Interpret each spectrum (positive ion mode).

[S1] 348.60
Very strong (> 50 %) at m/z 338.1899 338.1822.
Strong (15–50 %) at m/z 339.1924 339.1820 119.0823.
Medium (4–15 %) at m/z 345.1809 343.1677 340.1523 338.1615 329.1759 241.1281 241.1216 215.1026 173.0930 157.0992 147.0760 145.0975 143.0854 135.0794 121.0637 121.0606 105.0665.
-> Unknown. Retention 15.6 min.

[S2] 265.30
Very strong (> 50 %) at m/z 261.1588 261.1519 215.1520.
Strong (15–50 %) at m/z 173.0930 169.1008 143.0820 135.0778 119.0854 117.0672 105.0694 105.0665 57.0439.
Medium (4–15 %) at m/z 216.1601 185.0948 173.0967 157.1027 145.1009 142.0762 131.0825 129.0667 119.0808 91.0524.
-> Not annotated. Retention 15.6 min.

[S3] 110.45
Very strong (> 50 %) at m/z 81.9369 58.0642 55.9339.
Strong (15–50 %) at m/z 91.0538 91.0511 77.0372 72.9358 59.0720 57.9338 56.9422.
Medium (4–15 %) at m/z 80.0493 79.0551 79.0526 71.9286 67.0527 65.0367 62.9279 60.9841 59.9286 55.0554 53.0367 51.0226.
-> Not annotated. Retention 15.6 min.

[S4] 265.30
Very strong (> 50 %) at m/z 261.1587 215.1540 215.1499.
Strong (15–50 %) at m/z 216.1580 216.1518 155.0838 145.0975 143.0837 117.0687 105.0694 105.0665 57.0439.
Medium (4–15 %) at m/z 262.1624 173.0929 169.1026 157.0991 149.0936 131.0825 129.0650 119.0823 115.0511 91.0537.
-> Unknown. Retention 15.7 min.

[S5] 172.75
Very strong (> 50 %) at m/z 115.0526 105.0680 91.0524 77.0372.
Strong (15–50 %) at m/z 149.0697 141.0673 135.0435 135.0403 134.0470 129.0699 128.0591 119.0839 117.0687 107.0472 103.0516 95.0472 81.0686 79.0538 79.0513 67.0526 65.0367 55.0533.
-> Unknown. Retention 15.6 min.

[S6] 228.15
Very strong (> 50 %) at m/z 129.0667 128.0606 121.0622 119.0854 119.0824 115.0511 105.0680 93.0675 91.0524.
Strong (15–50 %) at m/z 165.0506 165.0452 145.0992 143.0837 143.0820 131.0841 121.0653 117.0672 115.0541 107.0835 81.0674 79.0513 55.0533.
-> Low-mass fragments fit 119.0854 C9H11+, 115.0541 C9H7+. Retention 15.6 min.

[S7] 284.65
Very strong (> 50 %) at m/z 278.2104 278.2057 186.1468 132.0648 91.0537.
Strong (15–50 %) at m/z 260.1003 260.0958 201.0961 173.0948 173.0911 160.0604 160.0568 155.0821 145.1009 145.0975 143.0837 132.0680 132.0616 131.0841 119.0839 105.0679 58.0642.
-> No confident match or formula. Retention 15.6 min.

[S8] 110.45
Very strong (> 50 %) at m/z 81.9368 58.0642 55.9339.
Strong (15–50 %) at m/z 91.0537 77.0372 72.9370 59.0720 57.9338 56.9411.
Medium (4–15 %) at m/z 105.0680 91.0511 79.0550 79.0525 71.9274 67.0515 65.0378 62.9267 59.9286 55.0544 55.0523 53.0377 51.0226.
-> No annotation. Retention 15.6 min.

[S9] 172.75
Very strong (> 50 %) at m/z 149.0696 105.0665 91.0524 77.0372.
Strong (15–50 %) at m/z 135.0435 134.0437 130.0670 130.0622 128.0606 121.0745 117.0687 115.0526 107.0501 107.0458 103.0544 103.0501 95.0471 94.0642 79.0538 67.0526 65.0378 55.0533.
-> No annotation. Retention 15.6 min.

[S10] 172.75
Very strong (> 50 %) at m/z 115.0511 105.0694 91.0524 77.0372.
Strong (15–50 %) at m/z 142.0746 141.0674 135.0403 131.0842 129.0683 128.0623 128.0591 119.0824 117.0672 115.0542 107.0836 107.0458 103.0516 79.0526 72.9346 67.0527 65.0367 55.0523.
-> No annotation. Retention 15.6 min.

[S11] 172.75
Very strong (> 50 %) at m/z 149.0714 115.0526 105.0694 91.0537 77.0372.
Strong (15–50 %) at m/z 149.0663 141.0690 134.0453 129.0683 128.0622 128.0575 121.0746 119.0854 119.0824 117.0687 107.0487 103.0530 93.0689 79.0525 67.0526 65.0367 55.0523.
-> Unknown. Retention 15.6 min.

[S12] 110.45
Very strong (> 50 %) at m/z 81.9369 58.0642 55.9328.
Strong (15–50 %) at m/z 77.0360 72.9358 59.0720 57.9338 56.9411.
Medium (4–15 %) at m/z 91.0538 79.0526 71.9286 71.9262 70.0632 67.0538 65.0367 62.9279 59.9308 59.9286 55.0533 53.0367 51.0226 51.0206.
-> Unassigned. Retention 15.6 min.

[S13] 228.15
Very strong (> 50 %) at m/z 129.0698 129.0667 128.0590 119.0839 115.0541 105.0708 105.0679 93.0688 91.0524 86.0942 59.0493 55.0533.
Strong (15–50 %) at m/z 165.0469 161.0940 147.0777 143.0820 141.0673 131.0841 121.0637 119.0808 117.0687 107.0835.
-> Low-mass fragments fit 129.0698 C10H9+, 115.0541 C9H7+. Retention 15.6 min.

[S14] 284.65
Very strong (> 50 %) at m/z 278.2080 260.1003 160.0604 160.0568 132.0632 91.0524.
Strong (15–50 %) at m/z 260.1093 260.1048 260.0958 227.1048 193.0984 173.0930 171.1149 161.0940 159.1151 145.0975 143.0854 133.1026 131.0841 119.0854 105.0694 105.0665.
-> Unassigned. Retention 15.6 min.

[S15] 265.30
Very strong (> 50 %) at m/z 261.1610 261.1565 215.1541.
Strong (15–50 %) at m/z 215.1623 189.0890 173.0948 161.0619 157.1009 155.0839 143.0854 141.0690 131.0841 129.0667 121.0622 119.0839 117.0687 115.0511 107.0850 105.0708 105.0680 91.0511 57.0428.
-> No annotation. Retention 15.6 min.

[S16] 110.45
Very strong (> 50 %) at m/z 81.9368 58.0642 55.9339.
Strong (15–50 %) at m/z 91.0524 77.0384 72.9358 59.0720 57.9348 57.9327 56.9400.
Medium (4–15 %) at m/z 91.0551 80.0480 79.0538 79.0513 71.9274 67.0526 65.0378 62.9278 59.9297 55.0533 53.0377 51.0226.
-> No confident match or formula. Retention 15.6 min.

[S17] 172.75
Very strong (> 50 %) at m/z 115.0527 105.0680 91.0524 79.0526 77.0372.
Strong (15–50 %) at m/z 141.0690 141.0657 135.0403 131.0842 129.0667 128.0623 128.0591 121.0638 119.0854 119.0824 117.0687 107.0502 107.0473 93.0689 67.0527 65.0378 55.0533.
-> Unassigned. Retention 15.6 min.

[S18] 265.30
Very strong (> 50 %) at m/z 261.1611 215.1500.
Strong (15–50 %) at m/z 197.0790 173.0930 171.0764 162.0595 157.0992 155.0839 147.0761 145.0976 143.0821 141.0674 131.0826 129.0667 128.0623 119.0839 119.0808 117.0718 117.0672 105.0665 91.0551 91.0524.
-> No annotation. Retention 15.6 min.

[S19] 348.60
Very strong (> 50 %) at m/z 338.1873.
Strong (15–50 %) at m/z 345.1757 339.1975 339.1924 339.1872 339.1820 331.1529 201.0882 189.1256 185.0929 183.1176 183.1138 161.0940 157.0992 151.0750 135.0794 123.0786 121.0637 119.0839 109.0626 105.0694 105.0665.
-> No confident match or formula. Retention 15.6 min.

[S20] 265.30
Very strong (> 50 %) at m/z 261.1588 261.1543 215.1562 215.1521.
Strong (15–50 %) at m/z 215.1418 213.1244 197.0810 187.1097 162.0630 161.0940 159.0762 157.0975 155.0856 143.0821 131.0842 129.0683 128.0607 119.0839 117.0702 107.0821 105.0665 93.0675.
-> Not annotated. Retention 15.6 min.

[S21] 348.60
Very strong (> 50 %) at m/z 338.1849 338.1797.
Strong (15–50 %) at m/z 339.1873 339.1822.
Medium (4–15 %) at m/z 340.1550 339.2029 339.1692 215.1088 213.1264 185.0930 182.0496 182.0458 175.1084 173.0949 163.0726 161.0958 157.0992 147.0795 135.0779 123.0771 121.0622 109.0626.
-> No annotation. Retention 15.6 min.

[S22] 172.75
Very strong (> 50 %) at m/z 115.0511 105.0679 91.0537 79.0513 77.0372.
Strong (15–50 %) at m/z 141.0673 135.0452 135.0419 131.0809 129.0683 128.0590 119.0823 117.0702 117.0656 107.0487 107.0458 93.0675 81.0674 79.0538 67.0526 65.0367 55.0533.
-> Not annotated. Retention 15.6 min.

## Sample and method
Species named by the depositors: Water
Preparation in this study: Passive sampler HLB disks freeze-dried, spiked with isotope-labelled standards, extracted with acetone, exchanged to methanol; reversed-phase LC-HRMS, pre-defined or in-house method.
Method: in-house method, reversed-phase LC-HRMS
Material: river water passive sampler extract
Keywords: Network
